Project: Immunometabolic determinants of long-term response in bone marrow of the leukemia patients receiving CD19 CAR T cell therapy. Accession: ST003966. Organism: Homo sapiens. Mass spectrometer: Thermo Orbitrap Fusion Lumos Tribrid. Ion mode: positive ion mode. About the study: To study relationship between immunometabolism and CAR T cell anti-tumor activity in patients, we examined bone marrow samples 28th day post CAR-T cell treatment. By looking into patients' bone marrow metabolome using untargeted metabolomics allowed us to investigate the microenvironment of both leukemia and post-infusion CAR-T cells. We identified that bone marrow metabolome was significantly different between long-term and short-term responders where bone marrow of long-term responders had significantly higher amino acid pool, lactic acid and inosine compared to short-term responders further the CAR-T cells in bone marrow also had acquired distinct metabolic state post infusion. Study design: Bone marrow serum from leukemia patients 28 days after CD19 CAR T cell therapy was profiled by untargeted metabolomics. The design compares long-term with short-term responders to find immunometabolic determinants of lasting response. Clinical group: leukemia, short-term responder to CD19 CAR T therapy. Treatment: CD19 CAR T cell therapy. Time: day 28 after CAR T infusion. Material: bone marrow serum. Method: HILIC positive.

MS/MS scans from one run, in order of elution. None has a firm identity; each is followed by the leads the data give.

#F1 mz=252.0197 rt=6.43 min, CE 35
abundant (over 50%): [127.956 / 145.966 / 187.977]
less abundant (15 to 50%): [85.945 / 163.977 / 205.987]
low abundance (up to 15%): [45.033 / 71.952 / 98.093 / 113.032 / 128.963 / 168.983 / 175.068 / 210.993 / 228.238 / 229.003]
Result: Likely inorganic or metal-containing ion.

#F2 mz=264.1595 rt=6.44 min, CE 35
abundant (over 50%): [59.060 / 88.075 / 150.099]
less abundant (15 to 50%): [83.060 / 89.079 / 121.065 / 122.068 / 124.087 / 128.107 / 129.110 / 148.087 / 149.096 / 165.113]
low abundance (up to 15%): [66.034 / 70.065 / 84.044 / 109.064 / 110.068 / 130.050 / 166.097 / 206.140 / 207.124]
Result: Best ion formula, uncertain: C15H22NO3+. Some main peaks are unassigned, so the spectrum may be mixed.

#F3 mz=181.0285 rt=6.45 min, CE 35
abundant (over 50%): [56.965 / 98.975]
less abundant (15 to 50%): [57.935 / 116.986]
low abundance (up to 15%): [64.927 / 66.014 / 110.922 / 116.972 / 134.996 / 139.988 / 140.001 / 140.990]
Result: Likely inorganic or metal-containing ion.

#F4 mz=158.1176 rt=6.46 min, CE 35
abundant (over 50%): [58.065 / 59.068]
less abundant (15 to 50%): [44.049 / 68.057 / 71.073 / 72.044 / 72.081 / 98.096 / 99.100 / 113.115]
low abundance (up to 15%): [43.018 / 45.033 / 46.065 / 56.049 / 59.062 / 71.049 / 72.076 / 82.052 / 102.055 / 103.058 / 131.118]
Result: Best ion formula, uncertain: C8H16NO2+.
Annotated peaks: 43.018: C2H3O+; 44.049: C2H6N+; 45.033: C2H5O+; 46.065: C2H8N+; 56.049: C3H6N+; 58.065: C3H8N+; 71.049: C4H7O+ (loss of C4H9NO); 72.044: C3H6NO+ (loss of C5H10O); 72.081: C4H10N+ (loss of C4H6O2); 98.096: C6H12N+ (loss of C2H4O2); 102.055: C4H8NO2+ (loss of C4H8)

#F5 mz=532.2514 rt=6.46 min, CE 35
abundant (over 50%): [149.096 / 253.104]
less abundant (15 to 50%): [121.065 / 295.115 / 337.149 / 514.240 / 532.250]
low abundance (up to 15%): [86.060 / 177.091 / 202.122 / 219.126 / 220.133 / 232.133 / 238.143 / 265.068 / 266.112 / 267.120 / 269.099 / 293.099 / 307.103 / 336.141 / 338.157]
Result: Neutral losses: H2O to 514.240. Candidate ion formulas, none certain: C26H39NNaO9+, score 0.86. Top candidate: [M+Na]+ of C26H39NO9. If C26H39NNaO9+: assigned ions: 514.240 C26H37NNaO8+, 337.149 C14H25O9+, 336.141 C15H23NNaO6+, 295.115 C13H20NaO6+, 293.099 C13H18NaO6+, 269.099 C11H18NaO6+, 267.120 C12H20NaO5+, 265.068 C11H14NaO6+, 253.104 C11H18NaO5+, 238.143 C13H20NO3+, 232.133 C14H18NO2+, 220.133 C13H18NO2+, 202.122 C13H16NO+, 177.091 C11H13O2+, 149.096 C10H13O+, 121.065 C8H9O+, 86.060 C4H8NO+. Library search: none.

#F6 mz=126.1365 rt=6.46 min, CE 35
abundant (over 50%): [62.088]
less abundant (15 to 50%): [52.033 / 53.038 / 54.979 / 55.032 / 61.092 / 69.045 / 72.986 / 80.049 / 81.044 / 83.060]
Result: Formula: undetermined. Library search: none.

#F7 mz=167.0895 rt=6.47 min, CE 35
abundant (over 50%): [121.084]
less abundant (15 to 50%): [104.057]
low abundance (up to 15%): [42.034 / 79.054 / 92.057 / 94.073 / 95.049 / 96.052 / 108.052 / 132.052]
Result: Composition C9H12NO2+; not identified further. The selected precursor is its M+1 isotope peak.

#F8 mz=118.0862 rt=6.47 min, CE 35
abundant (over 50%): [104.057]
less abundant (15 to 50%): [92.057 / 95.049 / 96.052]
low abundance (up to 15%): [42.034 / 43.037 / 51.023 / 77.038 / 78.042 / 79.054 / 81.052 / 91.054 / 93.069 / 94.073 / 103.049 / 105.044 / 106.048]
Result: Composition C5H12NO2+; not identified further. This scan alone may not settle the call. Some main peaks are unassigned, so the spectrum may be mixed.

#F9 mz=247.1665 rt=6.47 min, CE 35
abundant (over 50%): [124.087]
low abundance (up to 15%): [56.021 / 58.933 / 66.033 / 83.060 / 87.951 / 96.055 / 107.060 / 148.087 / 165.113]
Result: Best ion formula, uncertain: C12H19N6+.
Annotated peaks: 124.087: C6H10N3+

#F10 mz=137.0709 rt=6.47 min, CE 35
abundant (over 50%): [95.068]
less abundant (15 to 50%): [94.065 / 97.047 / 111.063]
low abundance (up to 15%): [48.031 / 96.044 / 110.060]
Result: Composition C7H9N2O+; not identified further. Some main peaks are unassigned, so the spectrum may be mixed.

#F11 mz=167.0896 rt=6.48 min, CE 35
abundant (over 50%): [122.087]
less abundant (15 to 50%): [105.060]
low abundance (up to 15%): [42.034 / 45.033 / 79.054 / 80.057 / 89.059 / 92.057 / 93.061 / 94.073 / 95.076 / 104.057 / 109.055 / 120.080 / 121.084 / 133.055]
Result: Composition C9H12NO2+; not identified further. The selected precursor is its M+1 isotope peak.

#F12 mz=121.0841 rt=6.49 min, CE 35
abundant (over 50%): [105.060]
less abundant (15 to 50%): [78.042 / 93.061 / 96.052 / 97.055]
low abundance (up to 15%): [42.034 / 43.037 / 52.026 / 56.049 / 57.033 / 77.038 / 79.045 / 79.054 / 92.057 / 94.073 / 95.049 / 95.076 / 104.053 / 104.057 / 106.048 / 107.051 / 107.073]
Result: Fragments with one fitting formula: 56.049 C3H6N+. Formula: undetermined. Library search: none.

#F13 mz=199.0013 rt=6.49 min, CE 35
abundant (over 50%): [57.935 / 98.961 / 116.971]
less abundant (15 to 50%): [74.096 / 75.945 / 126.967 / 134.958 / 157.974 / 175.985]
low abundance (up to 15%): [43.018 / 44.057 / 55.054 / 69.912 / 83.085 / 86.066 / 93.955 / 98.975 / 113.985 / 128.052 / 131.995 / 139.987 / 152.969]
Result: Likely inorganic or metal-containing ion.

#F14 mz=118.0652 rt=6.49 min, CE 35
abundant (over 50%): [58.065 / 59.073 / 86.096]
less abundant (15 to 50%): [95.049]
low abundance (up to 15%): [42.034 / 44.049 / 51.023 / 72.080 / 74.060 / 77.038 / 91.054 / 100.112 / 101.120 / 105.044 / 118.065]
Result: Fragments with one fitting formula: 77.038 C6H5+. Formula: undetermined. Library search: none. The spectrum may be mixed.

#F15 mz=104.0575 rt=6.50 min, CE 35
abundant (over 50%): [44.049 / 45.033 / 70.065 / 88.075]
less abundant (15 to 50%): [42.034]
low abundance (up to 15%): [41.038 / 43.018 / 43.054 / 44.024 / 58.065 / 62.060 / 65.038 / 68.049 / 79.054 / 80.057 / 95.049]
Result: Fragments with one fitting formula: 45.033 C2H5O+, 44.049 C2H6N+, 42.034 C2H4N+. Formula: undetermined. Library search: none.
